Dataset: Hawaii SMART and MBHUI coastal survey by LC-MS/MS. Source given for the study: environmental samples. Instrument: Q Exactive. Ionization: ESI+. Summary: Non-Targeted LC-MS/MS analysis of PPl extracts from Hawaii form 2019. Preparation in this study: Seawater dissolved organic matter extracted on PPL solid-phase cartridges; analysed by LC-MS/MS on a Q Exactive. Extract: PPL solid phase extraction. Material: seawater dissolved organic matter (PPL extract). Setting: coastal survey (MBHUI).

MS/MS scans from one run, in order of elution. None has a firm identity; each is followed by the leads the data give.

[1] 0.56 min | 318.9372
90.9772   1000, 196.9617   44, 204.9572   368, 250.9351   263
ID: Likely inorganic or metal-containing ion.

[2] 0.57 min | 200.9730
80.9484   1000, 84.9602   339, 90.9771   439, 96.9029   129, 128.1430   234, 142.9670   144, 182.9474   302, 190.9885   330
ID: Probably not a sample metabolite as such: calcium adduct ion, CaC8H3NO3+. This scan alone may not settle the call.

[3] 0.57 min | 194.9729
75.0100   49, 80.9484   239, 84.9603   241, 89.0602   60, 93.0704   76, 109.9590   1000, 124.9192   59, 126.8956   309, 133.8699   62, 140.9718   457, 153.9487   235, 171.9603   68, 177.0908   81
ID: Likely inorganic or metal-containing ion.

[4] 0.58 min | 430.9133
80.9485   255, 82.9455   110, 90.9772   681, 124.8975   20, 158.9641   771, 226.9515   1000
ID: Likely inorganic or metal-containing ion.

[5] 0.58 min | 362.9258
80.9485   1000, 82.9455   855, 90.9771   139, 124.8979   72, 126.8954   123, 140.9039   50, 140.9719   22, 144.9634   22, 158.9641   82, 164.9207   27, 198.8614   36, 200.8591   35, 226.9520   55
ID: Likely inorganic or metal-containing ion.

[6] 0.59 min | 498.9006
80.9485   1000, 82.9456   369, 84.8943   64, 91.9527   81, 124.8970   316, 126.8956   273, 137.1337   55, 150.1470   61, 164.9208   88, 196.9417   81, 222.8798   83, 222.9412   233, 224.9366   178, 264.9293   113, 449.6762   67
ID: Likely inorganic or metal-containing ion.

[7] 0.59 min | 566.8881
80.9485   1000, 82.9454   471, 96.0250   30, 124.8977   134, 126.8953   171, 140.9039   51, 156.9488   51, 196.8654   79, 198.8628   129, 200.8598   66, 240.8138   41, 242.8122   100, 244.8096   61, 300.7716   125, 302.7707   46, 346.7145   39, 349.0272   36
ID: Likely inorganic or metal-containing ion.

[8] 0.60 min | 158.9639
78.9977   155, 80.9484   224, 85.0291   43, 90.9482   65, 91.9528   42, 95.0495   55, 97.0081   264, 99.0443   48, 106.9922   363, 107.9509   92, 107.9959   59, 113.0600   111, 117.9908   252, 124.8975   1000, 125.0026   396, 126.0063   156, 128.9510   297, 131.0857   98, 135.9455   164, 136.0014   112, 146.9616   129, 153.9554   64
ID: Likely inorganic or metal-containing ion. This scan alone may not settle the call.
